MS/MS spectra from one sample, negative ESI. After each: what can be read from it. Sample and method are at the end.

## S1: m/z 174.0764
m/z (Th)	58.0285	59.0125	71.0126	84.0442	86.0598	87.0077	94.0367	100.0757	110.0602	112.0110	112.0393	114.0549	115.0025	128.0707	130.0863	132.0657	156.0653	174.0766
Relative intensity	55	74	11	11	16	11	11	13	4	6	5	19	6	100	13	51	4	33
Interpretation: Precursor loses C2H2O to 132.0657, CO2 to 130.0863, CH2O2 to 128.0707, C2H4O2 to 114.0549. No confident formula. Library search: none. Energy setting: 27.5.

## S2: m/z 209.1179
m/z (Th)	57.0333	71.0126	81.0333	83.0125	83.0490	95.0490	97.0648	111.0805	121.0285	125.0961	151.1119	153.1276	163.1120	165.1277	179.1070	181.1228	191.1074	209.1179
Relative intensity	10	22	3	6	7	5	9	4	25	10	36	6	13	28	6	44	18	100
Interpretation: Best ion formula, uncertain: C12H17O3-. This spectrum alone may not be enough to confirm it. Energy setting: 27.5.

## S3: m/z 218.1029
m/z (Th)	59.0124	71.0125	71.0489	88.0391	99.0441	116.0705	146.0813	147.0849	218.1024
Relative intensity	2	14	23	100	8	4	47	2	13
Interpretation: C9H17NO5, seen as [M-H]-; assigned to pantothenic acid, CC(C)(CO)C(O)C(=O)NCCC(=O)O. Energy setting: 27.5.

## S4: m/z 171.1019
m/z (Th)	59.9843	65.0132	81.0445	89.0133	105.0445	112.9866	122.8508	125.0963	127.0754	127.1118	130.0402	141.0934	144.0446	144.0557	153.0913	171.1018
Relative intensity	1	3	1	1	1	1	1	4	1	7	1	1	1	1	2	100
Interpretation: Precursor loses H2O to 153.0913, CO2 to 127.1118, CH2O2 to 125.0963. No confident formula. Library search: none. Energy setting: 27.5.

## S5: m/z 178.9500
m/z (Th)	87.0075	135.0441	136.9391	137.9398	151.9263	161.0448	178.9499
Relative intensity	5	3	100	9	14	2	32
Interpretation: Likely inorganic or metal-containing ion. (p = 0.80). Energy setting: 27.5.

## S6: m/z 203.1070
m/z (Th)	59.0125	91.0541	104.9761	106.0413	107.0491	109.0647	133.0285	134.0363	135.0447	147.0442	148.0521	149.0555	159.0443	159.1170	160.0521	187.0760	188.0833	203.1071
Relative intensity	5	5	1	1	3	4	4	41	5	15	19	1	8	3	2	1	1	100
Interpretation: Precursor loses C4H8 to 147.0442, C5H8 to 135.0447. No confident formula. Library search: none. Energy setting: 27.5.

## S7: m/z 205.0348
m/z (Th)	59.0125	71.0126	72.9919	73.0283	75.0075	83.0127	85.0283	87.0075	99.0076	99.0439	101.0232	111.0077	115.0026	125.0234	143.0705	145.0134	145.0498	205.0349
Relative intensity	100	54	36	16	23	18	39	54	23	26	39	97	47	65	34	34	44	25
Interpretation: Best ion formula, uncertain: C7H9O7-. This spectrum alone may not be enough to confirm it. Energy setting: 27.5.

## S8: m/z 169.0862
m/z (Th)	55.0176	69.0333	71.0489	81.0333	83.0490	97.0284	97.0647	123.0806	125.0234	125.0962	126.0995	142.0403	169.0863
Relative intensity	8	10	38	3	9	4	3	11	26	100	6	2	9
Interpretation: Precursor loses CO2 to 125.0962, CH2O2 to 123.0806. No confident formula. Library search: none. Energy setting: 27.5.

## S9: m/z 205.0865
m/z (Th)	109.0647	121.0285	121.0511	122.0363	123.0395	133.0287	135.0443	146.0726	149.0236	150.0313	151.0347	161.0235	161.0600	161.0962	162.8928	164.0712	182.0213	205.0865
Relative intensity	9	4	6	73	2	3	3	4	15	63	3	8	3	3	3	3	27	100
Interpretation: C12H13O3-; most likely C12H14O3 as [M-H]-. No structure assigned. Energy setting: 27.5.

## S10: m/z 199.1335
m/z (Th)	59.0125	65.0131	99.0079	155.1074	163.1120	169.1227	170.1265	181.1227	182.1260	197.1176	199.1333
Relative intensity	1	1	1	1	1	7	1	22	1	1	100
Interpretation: Precursor loses H2O to 181.1227, CH2O to 169.1227. No confident formula. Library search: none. Energy setting: 27.5.

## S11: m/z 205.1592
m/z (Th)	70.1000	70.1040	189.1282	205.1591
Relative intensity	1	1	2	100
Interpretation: Best ion formula, uncertain: C14H21O-. (p = 0.54). Energy setting: 27.5.
Assigned peaks: 189.1282 C13H17O- (CH4 lost); 205.1591 precursor
Possible structures for C14H22O [M-H]- (probability): 2,4-di-tert-Butylphenol, CC(C)(C)c1ccc(O)c(C(C)(C)C)c1 (0.11); none of these (0.89)

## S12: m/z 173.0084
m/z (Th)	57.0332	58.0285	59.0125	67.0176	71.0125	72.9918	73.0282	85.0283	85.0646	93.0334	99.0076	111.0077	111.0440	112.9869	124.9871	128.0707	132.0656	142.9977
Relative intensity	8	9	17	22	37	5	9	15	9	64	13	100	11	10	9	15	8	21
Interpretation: The ion is C6H5O6-. Energy setting: 27.5.

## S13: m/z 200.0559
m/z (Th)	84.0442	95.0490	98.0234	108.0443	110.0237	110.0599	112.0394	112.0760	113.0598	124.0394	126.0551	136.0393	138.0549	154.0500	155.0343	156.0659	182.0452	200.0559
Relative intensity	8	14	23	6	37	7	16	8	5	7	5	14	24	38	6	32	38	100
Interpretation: Precursor loses H2O to 182.0452, CO2 to 156.0659, CH2O2 to 154.0500, CH2O2 + H2O to 136.0393. No confident formula. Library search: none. Energy setting: 27.5.

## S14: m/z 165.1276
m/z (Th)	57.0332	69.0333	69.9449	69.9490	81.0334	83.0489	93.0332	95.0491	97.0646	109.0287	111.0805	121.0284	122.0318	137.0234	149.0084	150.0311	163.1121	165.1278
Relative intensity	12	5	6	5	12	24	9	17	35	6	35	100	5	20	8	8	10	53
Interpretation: Precursor loses C5H8 to 97.0646. No confident formula. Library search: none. Energy setting: 27.5.

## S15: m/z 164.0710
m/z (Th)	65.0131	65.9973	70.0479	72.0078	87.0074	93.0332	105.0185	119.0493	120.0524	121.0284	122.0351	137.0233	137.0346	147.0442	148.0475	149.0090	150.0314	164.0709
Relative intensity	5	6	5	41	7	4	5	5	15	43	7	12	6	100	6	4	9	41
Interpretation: Precursor loses NH3 to 147.0442. No confident formula. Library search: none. Energy setting: 27.5.

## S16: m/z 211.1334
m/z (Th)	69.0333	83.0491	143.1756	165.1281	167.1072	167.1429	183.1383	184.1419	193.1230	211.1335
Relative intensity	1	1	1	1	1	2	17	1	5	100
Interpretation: Precursor loses H2O to 193.1230, CO to 183.1383, CO2 to 167.1429. No confident formula. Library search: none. Energy setting: 27.5.

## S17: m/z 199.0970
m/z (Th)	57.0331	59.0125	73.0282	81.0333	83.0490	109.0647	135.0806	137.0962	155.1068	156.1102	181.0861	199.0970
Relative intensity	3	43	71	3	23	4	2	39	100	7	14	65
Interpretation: Best ion formula, uncertain: C10H15O4-. Energy setting: 27.5.

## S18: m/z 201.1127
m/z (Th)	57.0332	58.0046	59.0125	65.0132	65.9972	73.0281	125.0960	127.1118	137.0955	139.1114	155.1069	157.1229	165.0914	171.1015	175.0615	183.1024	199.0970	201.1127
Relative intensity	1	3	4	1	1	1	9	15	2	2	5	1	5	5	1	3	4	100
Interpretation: Precursor loses CH2O to 171.1015, 2 H2O to 165.0914, CH2O2 to 155.1069, C2H2O3 to 127.1118. No confident formula. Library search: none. Energy setting: 27.5.

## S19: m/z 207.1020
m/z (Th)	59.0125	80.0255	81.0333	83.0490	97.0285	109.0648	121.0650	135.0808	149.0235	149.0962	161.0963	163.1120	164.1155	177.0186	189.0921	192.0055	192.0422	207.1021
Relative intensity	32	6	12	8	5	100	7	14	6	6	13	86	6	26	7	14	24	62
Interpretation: Precursor loses CO2 to 163.1120, CH2O2 to 161.0963. Fragments with one fitting formula: 80.0255 C3H2N3-. No confident formula. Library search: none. Energy setting: 27.5.

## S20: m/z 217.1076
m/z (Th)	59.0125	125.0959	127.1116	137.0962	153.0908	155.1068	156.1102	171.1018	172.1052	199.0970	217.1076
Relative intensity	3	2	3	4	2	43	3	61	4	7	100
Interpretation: Precursor loses H2O to 199.0970, CH2O2 to 171.1018. No confident formula. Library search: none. Energy setting: 27.5.

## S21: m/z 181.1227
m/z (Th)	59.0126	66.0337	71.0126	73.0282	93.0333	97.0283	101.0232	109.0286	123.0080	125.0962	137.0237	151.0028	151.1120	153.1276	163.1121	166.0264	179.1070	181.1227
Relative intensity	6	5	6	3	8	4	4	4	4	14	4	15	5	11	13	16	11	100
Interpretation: Precursor loses H2O to 163.1121, CO to 153.1276, CH2O to 151.1120. No confident formula. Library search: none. Energy setting: 27.5.

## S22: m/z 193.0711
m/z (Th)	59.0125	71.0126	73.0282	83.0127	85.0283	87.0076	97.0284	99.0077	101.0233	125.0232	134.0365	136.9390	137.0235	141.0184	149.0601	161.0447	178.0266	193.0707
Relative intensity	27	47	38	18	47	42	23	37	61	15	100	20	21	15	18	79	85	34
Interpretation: Precursor loses CH4O to 161.0447. No confident formula. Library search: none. Energy setting: 27.5.

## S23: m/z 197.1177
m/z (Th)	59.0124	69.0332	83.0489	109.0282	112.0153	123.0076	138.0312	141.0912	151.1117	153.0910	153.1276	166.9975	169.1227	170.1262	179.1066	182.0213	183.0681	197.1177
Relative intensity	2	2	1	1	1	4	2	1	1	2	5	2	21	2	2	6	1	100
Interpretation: Best ion formula, uncertain: C11H17O3-. This spectrum alone may not be enough to confirm it. Energy setting: 27.5.

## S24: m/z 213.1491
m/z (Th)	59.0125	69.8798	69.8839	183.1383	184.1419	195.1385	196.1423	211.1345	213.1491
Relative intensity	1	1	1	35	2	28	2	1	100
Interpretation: Precursor loses H2O to 195.1385, CH2O to 183.1383. No confident formula. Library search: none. Energy setting: 27.5.

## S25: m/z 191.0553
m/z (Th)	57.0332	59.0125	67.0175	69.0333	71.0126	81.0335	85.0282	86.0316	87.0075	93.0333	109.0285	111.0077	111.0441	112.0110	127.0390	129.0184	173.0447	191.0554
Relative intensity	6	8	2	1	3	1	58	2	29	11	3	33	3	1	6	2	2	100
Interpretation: Best ion formula, uncertain: C7H11O6-. This spectrum alone may not be enough to confirm it. Energy setting: 27.5.

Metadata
Study organism: Artocarpus heterophyllus
MS platform: Q Exactive
Project: Reference metabolome of Artocarpus heterophyllus, several tissues, redundant spectra removed
